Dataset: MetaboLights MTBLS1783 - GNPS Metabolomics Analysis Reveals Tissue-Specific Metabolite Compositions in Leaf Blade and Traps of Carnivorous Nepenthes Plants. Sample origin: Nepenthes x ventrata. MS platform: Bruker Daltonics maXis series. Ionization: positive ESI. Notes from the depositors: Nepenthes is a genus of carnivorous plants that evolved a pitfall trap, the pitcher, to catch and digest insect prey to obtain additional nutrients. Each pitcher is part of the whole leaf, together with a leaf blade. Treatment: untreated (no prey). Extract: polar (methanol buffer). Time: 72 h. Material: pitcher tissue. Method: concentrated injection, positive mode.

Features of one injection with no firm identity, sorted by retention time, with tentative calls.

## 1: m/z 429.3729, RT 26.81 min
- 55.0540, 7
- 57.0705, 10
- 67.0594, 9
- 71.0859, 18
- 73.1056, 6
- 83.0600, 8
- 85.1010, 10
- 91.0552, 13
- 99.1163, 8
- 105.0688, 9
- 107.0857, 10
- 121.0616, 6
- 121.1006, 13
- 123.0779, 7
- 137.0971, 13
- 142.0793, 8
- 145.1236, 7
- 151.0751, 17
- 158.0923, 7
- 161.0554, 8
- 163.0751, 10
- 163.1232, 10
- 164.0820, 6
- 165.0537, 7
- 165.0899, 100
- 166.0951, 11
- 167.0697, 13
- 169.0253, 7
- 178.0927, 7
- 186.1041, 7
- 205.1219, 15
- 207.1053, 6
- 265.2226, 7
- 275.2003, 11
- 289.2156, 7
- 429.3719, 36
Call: The ion is C29H49O2+. This scan alone may not settle the call.

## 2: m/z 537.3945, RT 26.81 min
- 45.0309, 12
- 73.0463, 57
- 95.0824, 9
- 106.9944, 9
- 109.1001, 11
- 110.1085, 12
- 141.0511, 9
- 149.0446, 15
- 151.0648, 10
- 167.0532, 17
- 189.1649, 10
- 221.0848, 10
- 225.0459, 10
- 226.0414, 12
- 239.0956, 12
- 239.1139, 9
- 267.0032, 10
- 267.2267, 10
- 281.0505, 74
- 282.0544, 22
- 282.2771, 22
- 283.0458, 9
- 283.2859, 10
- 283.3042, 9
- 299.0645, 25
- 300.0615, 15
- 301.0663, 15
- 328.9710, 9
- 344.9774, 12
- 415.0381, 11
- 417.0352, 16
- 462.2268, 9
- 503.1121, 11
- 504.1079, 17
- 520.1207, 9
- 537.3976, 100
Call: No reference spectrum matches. No formula scored well.

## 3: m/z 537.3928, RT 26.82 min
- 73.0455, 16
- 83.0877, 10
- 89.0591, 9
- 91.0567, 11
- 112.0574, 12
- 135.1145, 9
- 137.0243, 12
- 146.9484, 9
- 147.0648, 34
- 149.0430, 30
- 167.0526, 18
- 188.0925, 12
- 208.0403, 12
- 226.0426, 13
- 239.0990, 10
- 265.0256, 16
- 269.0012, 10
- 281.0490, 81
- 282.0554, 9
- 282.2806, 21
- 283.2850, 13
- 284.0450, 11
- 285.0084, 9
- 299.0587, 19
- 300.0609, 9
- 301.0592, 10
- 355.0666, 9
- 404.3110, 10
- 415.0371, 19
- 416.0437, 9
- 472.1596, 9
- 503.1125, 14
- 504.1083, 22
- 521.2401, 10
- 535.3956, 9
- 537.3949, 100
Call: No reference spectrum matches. No formula scored well. Low-mass fragments fit 89.0591 C4H9O2+.

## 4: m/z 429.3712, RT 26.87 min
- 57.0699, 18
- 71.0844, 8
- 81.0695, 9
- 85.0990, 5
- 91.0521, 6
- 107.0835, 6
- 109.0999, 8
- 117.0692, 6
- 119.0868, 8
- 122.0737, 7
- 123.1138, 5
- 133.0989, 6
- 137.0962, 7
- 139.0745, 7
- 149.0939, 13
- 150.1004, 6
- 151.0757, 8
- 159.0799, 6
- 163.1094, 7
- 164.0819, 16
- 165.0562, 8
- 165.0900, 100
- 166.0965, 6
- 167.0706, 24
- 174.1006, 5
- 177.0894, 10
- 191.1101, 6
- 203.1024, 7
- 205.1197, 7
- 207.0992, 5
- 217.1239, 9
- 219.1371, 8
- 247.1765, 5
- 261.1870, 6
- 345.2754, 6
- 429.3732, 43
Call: Likely formula C29H48O2 ([M+H]+, ion C29H49O2+). Likely class: Prenol lipids.
Chance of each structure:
  CC(=CCCC1(C)CCc2c(C)c(O)c(C)c(C)c2O1)CCCC(C)CCCC(C)C as [M+H]+, p=0.27
  Cc1c(C)c2c(c(C)c1O)CCC(C)(CCCC(C)CCCC(C)CCCC(C)(C)O)O2 as [M+H-H2O]+, p=0.05
  something else, p=0.68

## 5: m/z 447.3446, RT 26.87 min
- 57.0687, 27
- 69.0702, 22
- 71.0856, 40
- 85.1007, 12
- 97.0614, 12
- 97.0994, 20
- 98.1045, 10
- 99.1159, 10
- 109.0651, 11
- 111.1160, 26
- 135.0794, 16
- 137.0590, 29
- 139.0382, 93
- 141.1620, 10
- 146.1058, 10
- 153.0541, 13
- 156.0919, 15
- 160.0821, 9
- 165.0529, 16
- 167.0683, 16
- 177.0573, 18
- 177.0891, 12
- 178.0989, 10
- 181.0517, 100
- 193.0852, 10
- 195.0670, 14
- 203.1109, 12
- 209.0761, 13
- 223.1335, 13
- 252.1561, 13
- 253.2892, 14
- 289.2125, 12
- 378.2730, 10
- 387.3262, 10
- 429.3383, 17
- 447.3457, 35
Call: Tentative composition C28H47O4+.
Chance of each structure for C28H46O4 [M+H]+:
  Cc1c(O)cc2c(c1C(=O)O)OC(C)(CCCC(C)CCCC(C)CCCC(C)C)CC2, p=0.30
  CC(=O)c1c(O)cc(O)c2c1OC(C)(CCCC(C)CCCC(C)CCCC(C)C)CC2, p=0.04
  CC(=O)c1c(O)cc2c(c1O)CCC(C)(CCCC(C)CCCC(C)CCCC(C)C)O2, p=0.03
  something else, p=0.63

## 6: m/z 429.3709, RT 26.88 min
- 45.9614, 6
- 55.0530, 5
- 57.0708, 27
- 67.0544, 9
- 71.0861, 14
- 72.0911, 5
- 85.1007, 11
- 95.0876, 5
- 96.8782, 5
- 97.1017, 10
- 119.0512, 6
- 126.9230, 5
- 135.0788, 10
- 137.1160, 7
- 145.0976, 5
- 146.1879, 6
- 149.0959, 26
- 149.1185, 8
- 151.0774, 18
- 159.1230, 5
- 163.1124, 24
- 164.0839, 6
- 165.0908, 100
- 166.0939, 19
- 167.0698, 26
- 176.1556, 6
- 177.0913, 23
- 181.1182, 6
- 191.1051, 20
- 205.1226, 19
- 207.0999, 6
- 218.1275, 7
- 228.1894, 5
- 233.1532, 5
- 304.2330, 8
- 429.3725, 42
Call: Tentative composition C29H49O2+. Likely class: Prenol lipids.
Chance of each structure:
  C=C(C)CCCC(C)CCCC(C)CCCC1(C)CCc2c(C)c(O)c(C)c(C)c2O1 as [M+H]+, p=0.28
  Tocopherylquinone, CC1=C(C)C(=O)C(CCC(C)(O)CCCC(C)CCCC(C)CCCC(C)C)=C(C)C1=O as [M+H-H2O]+, p=0.03
  something else, p=0.69

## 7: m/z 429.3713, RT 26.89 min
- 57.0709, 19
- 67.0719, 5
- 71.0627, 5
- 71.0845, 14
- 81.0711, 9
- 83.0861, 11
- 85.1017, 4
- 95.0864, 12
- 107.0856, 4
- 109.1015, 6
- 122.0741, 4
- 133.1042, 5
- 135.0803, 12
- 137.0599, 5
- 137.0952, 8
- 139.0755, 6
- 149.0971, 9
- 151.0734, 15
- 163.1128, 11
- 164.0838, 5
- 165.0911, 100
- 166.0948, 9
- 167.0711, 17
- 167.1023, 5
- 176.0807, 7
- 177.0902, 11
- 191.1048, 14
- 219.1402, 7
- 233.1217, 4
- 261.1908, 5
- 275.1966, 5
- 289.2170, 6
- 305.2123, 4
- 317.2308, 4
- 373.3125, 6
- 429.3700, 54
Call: Tentatively CC(C)=CCCC(C)CCCC(C)CCCC1(C)CCc2c(C)c(O)c(C)c(C)c2O1 or a related isomer (C29H48O2, [M+H]+).
Chance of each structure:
  Tocopherylquinone, CC1=C(C)C(=O)C(CCC(C)(O)CCCC(C)CCCC(C)CCCC(C)C)=C(C)C1=O as [M+H-H2O]+, p=0.30
  CC(C)=CCCC(C)CCCC(C)CCCC1(C)CCc2c(C)c(O)c(C)c(C)c2O1 as [M+H]+, p=0.18
  Cc1c(O)c(C)c2c(c1CO)OC(C)(CCCC(C)CCCC(C)CCCC(C)C)CC2 as [M+H-H2O]+, p=0.08
  Cc1c(C)c2c(c(C)c1O)CCC(C)(CCCC(C)CCCC(C)CCCC(C)(C)O)O2 as [M+H-H2O]+, p=0.07
  13-hydroxy-alpha-tocopherol, Cc1c(C)c2c(c(C)c1O)CCC(C)(CCCC(C)CCCC(C)CCCC(C)CO)O2 as [M+H-H2O]+, p=0.03
  something else, p=0.34

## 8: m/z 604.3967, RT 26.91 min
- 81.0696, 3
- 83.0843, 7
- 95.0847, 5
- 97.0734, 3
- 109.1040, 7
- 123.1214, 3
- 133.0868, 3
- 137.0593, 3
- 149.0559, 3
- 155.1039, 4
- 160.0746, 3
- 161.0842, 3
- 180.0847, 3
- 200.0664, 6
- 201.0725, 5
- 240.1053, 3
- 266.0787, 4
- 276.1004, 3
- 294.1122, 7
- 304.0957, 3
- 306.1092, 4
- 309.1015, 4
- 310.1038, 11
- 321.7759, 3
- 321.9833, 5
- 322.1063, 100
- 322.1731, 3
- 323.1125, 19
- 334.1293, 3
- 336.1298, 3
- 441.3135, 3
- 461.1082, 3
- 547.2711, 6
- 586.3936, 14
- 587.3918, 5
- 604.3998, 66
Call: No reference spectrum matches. No formula scored well. Low-mass fragments fit 95.0847 C7H11+, 83.0843 C6H11+.

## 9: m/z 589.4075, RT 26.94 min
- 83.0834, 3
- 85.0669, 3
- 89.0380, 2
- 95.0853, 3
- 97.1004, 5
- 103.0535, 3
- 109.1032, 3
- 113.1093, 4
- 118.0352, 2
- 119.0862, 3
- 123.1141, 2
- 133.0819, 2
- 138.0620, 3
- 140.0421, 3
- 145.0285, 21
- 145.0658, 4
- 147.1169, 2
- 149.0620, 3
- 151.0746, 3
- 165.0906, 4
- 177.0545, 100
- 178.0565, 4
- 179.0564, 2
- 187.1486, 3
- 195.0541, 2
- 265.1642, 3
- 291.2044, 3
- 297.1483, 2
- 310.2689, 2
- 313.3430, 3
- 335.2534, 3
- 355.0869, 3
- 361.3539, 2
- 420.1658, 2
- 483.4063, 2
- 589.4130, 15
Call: Tentative composition C35H57O7+.
Chance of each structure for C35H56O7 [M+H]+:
  COc1cc(C=CC(=O)OCC2COC(=O)CCCCCCCCCCCCCCCCCCCCCO2)ccc1O, p=0.40
  something else, p=0.60

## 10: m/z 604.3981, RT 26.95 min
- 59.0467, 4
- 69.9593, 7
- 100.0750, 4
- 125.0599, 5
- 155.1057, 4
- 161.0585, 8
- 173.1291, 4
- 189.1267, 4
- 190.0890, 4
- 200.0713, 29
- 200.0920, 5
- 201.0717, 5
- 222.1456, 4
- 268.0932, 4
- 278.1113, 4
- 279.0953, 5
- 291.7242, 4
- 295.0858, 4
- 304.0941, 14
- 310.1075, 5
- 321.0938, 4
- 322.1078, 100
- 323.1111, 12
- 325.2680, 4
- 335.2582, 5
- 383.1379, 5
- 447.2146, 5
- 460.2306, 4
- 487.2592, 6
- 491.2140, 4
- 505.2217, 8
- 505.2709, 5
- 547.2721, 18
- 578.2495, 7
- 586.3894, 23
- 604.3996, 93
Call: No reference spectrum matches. No formula scored well. Losses from the precursor: H2O to 586.3894. Low-mass fragments fit 125.0599 C7H9O2+.

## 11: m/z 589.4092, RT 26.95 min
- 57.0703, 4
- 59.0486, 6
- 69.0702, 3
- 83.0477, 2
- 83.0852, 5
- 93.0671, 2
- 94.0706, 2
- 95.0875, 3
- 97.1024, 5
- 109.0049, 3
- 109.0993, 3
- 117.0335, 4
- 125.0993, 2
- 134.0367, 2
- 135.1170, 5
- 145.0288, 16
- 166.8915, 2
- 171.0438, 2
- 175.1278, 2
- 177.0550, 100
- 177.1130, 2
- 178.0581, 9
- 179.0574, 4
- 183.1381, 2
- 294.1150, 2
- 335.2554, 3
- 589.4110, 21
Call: Tentative composition C35H57O7+.
Chance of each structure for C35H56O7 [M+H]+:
  COc1cc(C=CC(=O)OCC2COC(=O)CCCCCCCCCCCCCCCCCCCCCO2)ccc1O, p=0.40
  something else, p=0.60

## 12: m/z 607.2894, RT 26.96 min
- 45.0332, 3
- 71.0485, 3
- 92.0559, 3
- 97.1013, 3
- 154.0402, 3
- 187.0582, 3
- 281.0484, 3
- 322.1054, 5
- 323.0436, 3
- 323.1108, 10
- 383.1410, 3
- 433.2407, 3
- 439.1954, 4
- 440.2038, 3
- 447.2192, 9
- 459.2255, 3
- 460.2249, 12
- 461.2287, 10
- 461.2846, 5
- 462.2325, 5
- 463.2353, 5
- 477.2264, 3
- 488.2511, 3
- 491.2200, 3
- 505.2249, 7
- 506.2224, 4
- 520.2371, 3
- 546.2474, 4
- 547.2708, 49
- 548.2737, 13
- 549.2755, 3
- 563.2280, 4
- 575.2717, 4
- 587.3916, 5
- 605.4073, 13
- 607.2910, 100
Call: Tentative composition C36H39N4O5+. This scan alone may not settle the call.

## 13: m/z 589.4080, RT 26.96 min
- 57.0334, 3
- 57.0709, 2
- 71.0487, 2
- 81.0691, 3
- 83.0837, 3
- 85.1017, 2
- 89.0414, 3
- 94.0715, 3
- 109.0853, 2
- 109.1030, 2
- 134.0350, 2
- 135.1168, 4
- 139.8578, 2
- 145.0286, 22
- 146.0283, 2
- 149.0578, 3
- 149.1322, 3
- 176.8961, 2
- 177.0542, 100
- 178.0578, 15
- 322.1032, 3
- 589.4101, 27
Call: Tentative composition C35H57O7+.

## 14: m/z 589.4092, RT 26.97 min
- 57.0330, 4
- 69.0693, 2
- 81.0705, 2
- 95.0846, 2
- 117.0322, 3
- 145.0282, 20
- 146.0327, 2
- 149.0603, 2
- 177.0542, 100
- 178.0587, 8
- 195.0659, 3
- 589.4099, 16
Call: Tentative composition C35H57O7+.

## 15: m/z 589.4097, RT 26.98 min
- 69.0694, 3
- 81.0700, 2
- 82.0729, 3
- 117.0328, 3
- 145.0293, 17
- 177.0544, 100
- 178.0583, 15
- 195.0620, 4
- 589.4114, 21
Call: Tentative composition C35H57O7+. This scan alone may not settle the call.
Chance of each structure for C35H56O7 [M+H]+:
  COc1cc(C=CC(=O)OCC2COC(=O)CCCCCCCCCCCCCCCCCCCCCO2)ccc1O, p=0.35
  something else, p=0.65

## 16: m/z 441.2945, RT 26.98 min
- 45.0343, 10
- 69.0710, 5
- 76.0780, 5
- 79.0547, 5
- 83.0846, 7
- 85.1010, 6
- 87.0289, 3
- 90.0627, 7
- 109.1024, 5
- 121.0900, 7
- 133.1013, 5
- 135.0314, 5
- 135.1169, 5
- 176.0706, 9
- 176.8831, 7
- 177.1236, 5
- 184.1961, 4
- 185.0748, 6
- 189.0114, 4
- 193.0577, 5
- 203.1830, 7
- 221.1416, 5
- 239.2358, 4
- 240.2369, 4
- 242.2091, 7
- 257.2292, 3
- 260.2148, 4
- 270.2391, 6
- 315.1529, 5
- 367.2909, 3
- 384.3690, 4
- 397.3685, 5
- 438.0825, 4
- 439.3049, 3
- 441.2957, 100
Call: Tentative composition C26H42NaO4+. This scan alone may not settle the call.
